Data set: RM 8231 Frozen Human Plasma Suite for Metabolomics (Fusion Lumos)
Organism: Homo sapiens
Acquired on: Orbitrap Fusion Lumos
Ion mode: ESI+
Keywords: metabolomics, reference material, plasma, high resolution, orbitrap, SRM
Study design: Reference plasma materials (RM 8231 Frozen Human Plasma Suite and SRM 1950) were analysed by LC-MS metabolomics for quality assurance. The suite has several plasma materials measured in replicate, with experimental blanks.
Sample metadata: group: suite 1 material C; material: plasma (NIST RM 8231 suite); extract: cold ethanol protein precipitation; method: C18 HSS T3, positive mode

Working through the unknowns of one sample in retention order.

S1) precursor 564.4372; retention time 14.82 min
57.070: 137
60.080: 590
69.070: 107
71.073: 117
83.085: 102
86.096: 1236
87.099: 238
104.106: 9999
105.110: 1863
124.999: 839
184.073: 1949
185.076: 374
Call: Ion C30H63NO6P+, likely [M+H]+ of C30H62NO6P; structure open. Estimated probability 0.93.
Peak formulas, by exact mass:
  60.080: C3H10N+
  86.096: C5H12N+
  104.106: C5H14NO+
  124.999: C2H6O4P+
  184.073: C5H15NO4P+

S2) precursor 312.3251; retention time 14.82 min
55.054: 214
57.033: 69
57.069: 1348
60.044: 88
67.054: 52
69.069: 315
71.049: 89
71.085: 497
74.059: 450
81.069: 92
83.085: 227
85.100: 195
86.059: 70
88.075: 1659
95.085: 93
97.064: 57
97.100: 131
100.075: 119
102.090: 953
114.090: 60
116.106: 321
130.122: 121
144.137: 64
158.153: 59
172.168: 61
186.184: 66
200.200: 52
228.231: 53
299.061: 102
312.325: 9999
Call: [M+H]+ of C20H41NO; a weak lead is Icosanamide, CCCCCCCCCCCCCCCCCCCC(N)=O or something close to it. Class: Fatty Acyls. Estimated probability 0.53.
Possible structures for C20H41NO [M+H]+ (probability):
  Icosanamide, CCCCCCCCCCCCCCCCCCCC(N)=O (35%)
  not listed (65%)
Peak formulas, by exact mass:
  55.054: C4H7+
  57.033: C3H5O+
  57.069: C4H9+
  60.044: C2H6NO+
  69.069: C5H9+
  71.049: C4H7O+
  71.085: C5H11+
  74.059: C3H8NO+
  81.069: C6H9+
  83.085: C6H11+
  85.100: C6H13+
  86.059: C4H8NO+
  88.075: C4H10NO+
  95.085: C7H11+
  97.100: C7H13+
  100.075: C5H10NO+
  102.090: C5H12NO+
  116.106: C6H14NO+
  130.122: C7H16NO+
  312.325: C20H42NO+ (precursor)

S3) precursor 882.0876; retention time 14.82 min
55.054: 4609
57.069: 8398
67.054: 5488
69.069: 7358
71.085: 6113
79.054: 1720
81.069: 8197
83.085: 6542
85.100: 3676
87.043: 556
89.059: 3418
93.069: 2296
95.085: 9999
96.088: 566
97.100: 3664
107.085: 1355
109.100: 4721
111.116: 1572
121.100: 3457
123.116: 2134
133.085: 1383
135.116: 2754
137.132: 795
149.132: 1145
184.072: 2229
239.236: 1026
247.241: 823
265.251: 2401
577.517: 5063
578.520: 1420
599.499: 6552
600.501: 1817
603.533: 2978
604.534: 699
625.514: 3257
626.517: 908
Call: Small ions: 149.132 C11H17+, 137.132 C10H17+, 135.116 C10H15+, 133.085 C6H13O3+, 123.116 C9H15+, 121.100 C9H13+, 111.116 C8H15+, 109.100 C8H13+, 107.085 C8H11+, 97.100 C7H13+, 95.085 C7H11+, 93.069 C7H9+, 89.059 C4H9O2+, 87.043 C4H7O2+, 85.100 C6H13+, 83.085 C6H11+, 81.069 C6H9+, 79.054 C6H7+, 71.085 C5H11+, 69.069 C5H9+, 67.054 C5H7+, 57.069 C4H9+, 55.054 C4H7+.

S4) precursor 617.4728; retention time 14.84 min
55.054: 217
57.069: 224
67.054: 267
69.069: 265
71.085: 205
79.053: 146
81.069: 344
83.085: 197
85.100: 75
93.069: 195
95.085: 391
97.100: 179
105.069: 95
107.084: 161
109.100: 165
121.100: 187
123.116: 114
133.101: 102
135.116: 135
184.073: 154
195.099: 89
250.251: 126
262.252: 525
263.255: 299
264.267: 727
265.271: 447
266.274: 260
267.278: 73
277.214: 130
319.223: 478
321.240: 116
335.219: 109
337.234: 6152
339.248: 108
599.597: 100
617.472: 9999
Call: Best ion formula, uncertain: C36H66NaO6+. Estimated probability 0.83.
Peak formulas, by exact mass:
  67.054: C5H7+
  69.069: C5H9+
  81.069: C6H9+
  95.085: C7H11+
  319.223: C18H32NaO3+
  337.234: C18H34NaO4+
  617.472: C36H66NaO6+ (precursor)

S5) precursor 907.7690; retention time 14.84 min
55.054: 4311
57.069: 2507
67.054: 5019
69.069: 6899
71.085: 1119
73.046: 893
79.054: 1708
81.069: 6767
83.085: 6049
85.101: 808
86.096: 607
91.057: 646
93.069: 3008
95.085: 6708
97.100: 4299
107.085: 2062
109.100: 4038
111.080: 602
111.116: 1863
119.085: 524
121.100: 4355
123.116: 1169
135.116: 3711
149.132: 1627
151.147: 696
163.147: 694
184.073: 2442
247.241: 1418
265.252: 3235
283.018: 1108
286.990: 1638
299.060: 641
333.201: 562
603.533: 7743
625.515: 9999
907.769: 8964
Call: Best ion formula, uncertain: C57H104NaO6+.
Peak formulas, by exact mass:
  55.054: C4H7+
  57.069: C4H9+
  67.054: C5H7+
  69.069: C5H9+
  71.085: C5H11+
  79.054: C6H7+
  81.069: C6H9+
  83.085: C6H11+
  85.101: C6H13+
  93.069: C7H9+
  95.085: C7H11+
  97.100: C7H13+
  107.085: C8H11+
  109.100: C8H13+
  111.080: C7H11O+
  111.116: C8H15+
  119.085: C9H11+
  121.100: C9H13+
  123.116: C9H15+
  135.116: C10H15+
  149.132: C11H17+
  151.147: C11H19+
  163.147: C12H19+
  184.073: C9H12O4+•
  247.241: C18H31+
  265.252: C18H33O+
  333.201: C18H30NaO4+
  907.769: C57H104NaO6+ (precursor)

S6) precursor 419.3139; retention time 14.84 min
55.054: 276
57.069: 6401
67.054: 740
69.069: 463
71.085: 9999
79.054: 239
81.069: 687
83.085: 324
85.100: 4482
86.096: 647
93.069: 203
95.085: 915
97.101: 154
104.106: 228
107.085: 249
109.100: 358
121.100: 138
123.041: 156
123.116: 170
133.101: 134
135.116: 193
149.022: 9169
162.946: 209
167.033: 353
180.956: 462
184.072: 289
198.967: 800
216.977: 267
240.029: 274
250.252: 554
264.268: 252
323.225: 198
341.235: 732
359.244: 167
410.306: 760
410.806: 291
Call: Formula candidates: C26H43O4+ (74% of fragment height). Under C26H43O4+: fragment formulas: 149.022 C8H5O3+, 95.085 C7H11+, 85.100 C6H13+, 81.069 C6H9+, 71.085 C5H11+, 69.069 C5H9+, 67.054 C5H7+, 57.069 C4H9+. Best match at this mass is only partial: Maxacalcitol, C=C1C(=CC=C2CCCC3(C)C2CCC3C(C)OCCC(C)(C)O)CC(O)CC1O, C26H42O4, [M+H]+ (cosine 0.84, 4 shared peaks).

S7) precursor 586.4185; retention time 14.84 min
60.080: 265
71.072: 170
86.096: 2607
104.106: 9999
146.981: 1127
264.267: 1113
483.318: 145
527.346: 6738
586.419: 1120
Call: Probably LPC O-22:1, C30H62NO6P, as [M+Na]+. Estimated probability 0.88.
Peak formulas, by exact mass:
  86.096: C5H12N+
  104.106: C5H14NO+
  146.981: C2H5NaO4P+
  264.267: C18H34N+
  586.419: C30H62NNaO6P+ (precursor)

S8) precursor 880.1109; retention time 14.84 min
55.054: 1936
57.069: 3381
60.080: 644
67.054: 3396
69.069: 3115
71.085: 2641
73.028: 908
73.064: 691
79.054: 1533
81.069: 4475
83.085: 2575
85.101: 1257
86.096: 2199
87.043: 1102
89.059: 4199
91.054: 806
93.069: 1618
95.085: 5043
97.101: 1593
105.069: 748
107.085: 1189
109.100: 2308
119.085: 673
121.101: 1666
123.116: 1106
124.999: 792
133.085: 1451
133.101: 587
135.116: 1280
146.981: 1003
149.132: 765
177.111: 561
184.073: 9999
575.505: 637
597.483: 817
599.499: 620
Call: Small ions: 149.132 C11H17+, 135.116 C10H15+, 133.101 C10H13+, 133.085 C6H13O3+, 123.116 C9H15+, 121.101 C9H13+, 119.085 C9H11+, 109.100 C8H13+, 107.085 C8H11+, 105.069 C8H9+, 97.101 C7H13+, 95.085 C7H11+, 93.069 C7H9+, 91.054 C7H7+, 89.059 C4H9O2+, 87.043 C4H7O2+, 86.096 C5H12N+, 85.101 C6H13+, 83.085 C6H11+, 81.069 C6H9+, 79.054 C6H7+, 73.064 C4H9O+, 73.028 C3H5O2+, 71.085 C5H11+, 69.069 C5H9+, 67.054 C5H7+, 60.080 C3H10N+, 57.069 C4H9+, 55.054 C4H7+.

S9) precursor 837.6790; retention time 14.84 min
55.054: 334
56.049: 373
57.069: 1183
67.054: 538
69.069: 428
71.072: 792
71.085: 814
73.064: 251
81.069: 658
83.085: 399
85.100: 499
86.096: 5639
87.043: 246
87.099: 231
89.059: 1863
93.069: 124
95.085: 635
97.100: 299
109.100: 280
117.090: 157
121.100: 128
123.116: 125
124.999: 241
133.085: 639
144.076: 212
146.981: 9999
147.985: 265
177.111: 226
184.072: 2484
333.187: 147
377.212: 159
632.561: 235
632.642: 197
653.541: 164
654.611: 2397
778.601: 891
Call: A weak lead: SM 42:1;O2, C47H95N2O6P, [M+Na]+. Another ion of the same compound would help confirm this. Estimated probability 0.67.
Peak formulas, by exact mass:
  57.069: C4H9+
  67.054: C5H7+
  69.069: C5H9+
  71.085: C5H11+
  81.069: C6H9+
  85.100: C6H13+
  86.096: C5H12N+
  95.085: C7H11+
  146.981: C2H5NaO4P+
  654.611: C42H81NNaO2+
  778.601: C44H86NNaO6P+ (loss of C3H9N)

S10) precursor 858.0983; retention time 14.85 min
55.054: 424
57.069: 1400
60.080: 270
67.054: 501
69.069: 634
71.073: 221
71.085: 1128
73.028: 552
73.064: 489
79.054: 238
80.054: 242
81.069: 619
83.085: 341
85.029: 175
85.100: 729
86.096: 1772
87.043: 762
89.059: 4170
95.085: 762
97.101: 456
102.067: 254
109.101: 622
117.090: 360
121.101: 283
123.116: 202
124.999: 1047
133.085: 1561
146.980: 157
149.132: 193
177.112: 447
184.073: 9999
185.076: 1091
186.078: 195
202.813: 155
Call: Small ions: 133.085 C6H13O3+, 109.101 C8H13+, 95.085 C7H11+, 89.059 C4H9O2+, 87.043 C4H7O2+, 86.096 C5H12N+, 85.100 C6H13+, 81.069 C6H9+, 73.028 C3H5O2+, 71.085 C5H11+, 69.069 C5H9+, 67.054 C5H7+, 57.069 C4H9+.

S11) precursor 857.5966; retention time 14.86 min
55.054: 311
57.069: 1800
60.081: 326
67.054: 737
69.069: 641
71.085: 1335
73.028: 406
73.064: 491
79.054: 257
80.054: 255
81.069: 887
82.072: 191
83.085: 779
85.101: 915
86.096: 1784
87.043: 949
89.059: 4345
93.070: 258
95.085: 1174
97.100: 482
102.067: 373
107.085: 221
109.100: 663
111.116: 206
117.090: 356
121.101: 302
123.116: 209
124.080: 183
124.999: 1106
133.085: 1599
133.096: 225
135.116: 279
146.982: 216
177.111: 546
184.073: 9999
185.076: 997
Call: Best ion formula, uncertain: C46H86N2O10P+. Another ion of the same compound would help confirm this. Estimated probability 0.59.
Peak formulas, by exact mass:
  57.069: C4H9+
  67.054: C5H7+
  69.069: C5H9+
  71.085: C5H11+
  73.028: C3H5O2+
  73.064: C4H9O+
  81.069: C6H9+
  83.085: C6H11+
  85.101: C6H13+
  86.096: C5H12N+
  87.043: C4H7O2+
  95.085: C7H11+
  97.100: C7H13+
  109.100: C8H13+
  124.999: C2H6O4P+
  184.073: C5H15NO4P+

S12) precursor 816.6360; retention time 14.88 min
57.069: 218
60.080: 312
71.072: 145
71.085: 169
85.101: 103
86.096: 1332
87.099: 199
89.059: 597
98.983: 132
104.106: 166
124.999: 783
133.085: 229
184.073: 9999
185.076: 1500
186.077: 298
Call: A weak lead: PC 38:2, C46H88NO8P, [M+H]+. What was isolated is the M+2 isotope of that ion. Estimated probability 0.62.

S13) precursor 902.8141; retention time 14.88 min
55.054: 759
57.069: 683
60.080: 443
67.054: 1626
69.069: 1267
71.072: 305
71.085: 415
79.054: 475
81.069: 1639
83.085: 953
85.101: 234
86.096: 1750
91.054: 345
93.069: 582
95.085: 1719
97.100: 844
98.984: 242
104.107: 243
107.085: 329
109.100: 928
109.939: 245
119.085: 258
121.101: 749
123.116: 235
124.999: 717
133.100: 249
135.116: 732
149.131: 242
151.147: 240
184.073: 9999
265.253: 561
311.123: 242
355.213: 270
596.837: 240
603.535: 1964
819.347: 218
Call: Small ions: 135.116 C10H15+, 121.101 C9H13+, 109.100 C8H13+, 97.100 C7H13+, 95.085 C7H11+, 93.069 C7H9+, 86.096 C5H12N+, 83.085 C6H11+, 81.069 C6H9+, 69.069 C5H9+, 67.054 C5H7+, 57.069 C4H9+, 55.054 C4H7+.

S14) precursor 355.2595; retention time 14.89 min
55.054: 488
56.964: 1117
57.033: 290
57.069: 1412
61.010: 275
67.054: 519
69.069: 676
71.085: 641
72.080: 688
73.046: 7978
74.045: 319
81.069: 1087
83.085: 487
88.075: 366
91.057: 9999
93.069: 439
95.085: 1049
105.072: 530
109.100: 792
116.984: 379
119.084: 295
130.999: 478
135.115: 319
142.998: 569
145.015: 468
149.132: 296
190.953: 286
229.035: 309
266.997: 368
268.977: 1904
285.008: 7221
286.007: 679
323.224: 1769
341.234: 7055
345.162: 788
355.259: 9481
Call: Composition C22H36NaO2+; not identified further. Another ion of the same compound would help confirm this. Some main peaks are unassigned, so the spectrum may be mixed.

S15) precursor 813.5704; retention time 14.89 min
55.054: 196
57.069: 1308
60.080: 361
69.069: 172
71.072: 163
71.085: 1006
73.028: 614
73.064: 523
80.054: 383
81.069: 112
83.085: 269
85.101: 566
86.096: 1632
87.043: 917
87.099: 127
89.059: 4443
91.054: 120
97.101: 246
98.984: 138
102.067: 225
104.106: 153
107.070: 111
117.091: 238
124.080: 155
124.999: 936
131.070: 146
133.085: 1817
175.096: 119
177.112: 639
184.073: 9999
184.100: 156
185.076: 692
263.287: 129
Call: Small ions: 133.085 C6H13O3+, 89.059 C4H9O2+, 87.043 C4H7O2+, 86.096 C5H12N+, 85.101 C6H13+, 73.064 C4H9O+, 73.028 C3H5O2+, 71.085 C5H11+, 57.069 C4H9+.

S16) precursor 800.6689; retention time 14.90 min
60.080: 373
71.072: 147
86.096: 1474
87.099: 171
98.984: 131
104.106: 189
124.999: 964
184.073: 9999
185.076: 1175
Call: [M+H]+ of SM 41:2;O2, C46H91N2O6P. What was isolated is the M+1 isotope of that ion. Estimated probability 0.90.
